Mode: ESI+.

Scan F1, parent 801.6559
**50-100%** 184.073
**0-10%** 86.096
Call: Likely the lipid PC O-38:2 (C46H90NO7P, [M+H]+). The selected precursor is its M+1 isotope peak. (p = 0.89). tR 16.3 min. Energy setting: 30.

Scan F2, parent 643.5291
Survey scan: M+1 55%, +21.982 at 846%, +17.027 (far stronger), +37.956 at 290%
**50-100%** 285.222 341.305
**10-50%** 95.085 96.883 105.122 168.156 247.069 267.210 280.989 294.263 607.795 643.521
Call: Ion formula probably C41H71O5+. tR 16.3 min. Energy setting: 30.

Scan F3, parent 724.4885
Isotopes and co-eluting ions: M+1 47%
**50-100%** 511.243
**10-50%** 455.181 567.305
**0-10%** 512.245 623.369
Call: Formula candidates: C42H66N3O7+ (score 0.12, explains 80%). tR 16.3 min. Energy setting: 30.

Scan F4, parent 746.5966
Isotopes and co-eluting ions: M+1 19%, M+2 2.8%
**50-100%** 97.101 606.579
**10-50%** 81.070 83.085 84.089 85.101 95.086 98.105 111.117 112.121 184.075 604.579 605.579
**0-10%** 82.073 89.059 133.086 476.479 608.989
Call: Ion formula probably C42H83NO7P+. The selected precursor is its M+2 isotope peak. (p = 0.62). tR 16.3 min. Energy setting: 30.

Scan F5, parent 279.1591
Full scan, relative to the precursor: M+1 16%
**50-100%** 149.023 [C8H5O3+]
**0-10%** 61.603 135.216
Call: C16H23O4+; most likely C16H22O4 as [M+H]+. No structure assigned. A better scan would help confirm this. (p = 0.75). tR 16.3 min. Energy setting: 30.
Possible structures for C16H22O4 [M+H]+ (probability): Dibutyl phthalate, CCCCOC(=O)c1ccccc1C(=O)OCCCC 0.29; Diisobutyl phthalate, CC(C)COC(=O)c1ccccc1C(=O)OCC(C)C 0.14; Octyl hydrogen phthalate, CCCCCCCCOC(=O)c1ccccc1C(=O)O 0.03; something else 0.54

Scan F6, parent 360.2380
**50-100%** 88.112 [C5H14N+]
**10-50%** 87.802 219.953 231.300 257.197
Call: Ion formula probably C18H34NO6+. A better scan would help confirm this. (p = 0.88) The spectrum may be mixed. tR 16.3 min. Energy setting: 30.

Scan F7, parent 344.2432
**50-100%** 88.112 [C5H14N+]
**10-50%** 73.189 338.623
Call: Ion formula C18H34NO5+; adduct and structure open. A better scan would help confirm this. (p = 0.91) The spectrum may be mixed. tR 16.3 min. Energy setting: 30.

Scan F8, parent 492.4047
**50-100%** 102.128 [C6H16N+]
**10-50%** 59.060 88.112 [C5H14N+] 101.060 [C5H9O2+] 206.194 250.832 403.654 462.977
Call: Ion formula probably C30H54NO4+. (p = 0.65) The spectrum may be mixed. tR 16.3 min. Energy setting: 30.

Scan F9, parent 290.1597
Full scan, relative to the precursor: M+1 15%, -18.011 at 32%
**50-100%** 127.076 [C7H11O2+] 169.086 [C9H13O3+]
**10-50%** 84.416 144.268
Call: C13H24NO6+; most likely C13H20O6 as [M+NH4]+. No structure assigned. A better scan would help confirm this. (p = 0.88). tR 16.3 min. Energy setting: 30.

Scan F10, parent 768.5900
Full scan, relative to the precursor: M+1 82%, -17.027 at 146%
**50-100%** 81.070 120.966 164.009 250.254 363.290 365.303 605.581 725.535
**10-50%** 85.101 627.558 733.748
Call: Ion formula probably C44H83NO7P+. tR 16.3 min. Energy setting: 30.

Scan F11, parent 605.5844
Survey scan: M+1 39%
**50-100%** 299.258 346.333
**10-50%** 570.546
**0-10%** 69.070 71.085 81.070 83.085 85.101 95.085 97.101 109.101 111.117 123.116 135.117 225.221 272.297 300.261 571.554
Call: Precursor loses H2O + NH3 to 570.546. Small ions: 97.101 C7H13+, 95.085 C7H11+, 83.085 C6H11+, 81.070 C6H9+, 69.070 C5H9+. tR 16.3 min. Energy setting: 30.

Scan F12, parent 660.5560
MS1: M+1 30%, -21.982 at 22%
**50-100%** 341.305 [C21H41O3+]
**10-50%** 81.850 201.166 283.916
Call: Ion formula probably C41H74NO5+. tR 16.3 min. Energy setting: 30.

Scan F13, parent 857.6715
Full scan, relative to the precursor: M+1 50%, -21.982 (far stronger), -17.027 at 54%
**50-100%** 674.605 [C41H81NNaO4+] 798.594
**10-50%** 857.673 [C46H95N2NaO8P+ (precursor)]
**0-10%** 407.796 421.129 437.781 563.148 675.614 794.191
Call: C46H95N2NaO8P+; most likely C46H95N2O8P as [M+Na]+. No structure assigned. (p = 0.74). tR 16.3 min. Energy setting: 30.

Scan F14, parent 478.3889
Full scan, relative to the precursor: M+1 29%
**50-100%** 88.112 [C5H14N+]
**0-10%** 59.060 108.257 124.537 148.958
Call: Ion formula probably C29H52NO4+. (p = 0.82). tR 16.3 min. Energy setting: 30.

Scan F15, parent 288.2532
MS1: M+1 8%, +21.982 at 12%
**50-100%** 106.086 [C4H12NO2+]
**10-50%** 82.467 88.076 [C4H10NO+] 203.688 227.199 [C14H27O2+ loss of C2H7NO]
**0-10%** 50.484 50.606 74.330
Call: [M+H]+ of C16H33NO3: Lauryl diethanolamide, CCCCCCCCCCCC(=O)N(CCO)CCO, or an isomer much like it. (p = 0.99). tR 16.3 min. Energy setting: 30.
Possible structures for C16H33NO3 [M+H]+ (probability): Lauryl diethanolamide, CCCCCCCCCCCC(=O)N(CCO)CCO 0.16; something else 0.84

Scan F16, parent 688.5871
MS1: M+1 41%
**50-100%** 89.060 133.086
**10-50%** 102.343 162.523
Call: Ion formula C43H78NO5+; adduct and structure open. A better scan would help confirm this. (p = 0.91). tR 16.3 min. Energy setting: 30.

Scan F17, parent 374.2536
**50-100%** 88.112 [C5H14N+]
**10-50%** 118.908 126.878
Call: Ion formula probably C19H36NO6+. A better scan would help confirm this. (p = 0.83) The spectrum may be mixed. tR 16.3 min. Energy setting: 30.

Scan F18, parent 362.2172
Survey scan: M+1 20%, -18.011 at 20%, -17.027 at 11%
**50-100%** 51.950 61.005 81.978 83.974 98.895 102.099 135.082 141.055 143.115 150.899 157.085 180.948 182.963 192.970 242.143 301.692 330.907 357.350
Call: Ion formula probably C17H32NO7+. A better scan would help confirm this. Some main peaks are unassigned, so the spectrum may be mixed. tR 16.3 min. Energy setting: 30.

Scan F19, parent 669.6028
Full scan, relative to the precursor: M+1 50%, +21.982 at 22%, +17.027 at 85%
**50-100%** 113.059 [C6H9O2+]
**10-50%** 101.323 153.425 153.505 173.081 [C8H13O4+] 264.355
Call: C41H81O6+; most likely C41H80O6 as [M+H]+. No structure assigned. A better scan would help confirm this. (p = 0.72). tR 16.3 min. Energy setting: 30.

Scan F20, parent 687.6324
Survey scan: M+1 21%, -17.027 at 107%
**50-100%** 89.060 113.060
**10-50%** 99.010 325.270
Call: Ion formula probably C41H84NO6+. The selected precursor is its M+1 isotope peak. (p = 0.72). tR 16.3 min. Energy setting: 30.

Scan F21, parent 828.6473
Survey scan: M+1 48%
**50-100%** 184.073 [C5H15NO4P+]
Call: C47H91NO8P+; most likely C47H90NO8P as [M+H]+. No structure assigned. Class: Glycerophospholipids. (p = 0.77). tR 16.3 min. Energy setting: 30.

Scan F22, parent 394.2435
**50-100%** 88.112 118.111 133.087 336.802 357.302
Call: Ion formula probably C18H36NO8+. This ion alone may not settle the call. Some main peaks are unassigned, so the spectrum may be mixed. The spectrum may be mixed. tR 16.3 min. Energy setting: 30.

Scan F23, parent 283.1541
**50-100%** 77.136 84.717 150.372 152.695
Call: Ion formula probably C15H23O5+. This ion alone may not settle the call. Some main peaks are unassigned, so the spectrum may be mixed. The spectrum may be mixed. tR 16.3 min. Energy setting: 30.

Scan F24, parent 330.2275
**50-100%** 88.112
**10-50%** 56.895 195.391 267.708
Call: Ion formula probably C17H32NO5+. Some main peaks are unassigned, so the spectrum may be mixed. The spectrum may be mixed. tR 16.3 min. Energy setting: 30.

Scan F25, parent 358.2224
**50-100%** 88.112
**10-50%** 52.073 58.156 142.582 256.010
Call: Ion formula probably C18H32NO6+. This ion alone may not settle the call. Some main peaks are unassigned, so the spectrum may be mixed. The spectrum may be mixed. tR 16.3 min. Energy setting: 30.

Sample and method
Sample origin: Caenorhabditis elegans
Instrument: Thermo Orbitrap ID-X Tribrid
Method: positive mode lipidomics, C18
Time: day 1 adult
Genotype: osm-8(dr170) mutant
Medium: NGM plates with OP50, 51 mM NaCl
Material: whole worms (day 1 adults)
This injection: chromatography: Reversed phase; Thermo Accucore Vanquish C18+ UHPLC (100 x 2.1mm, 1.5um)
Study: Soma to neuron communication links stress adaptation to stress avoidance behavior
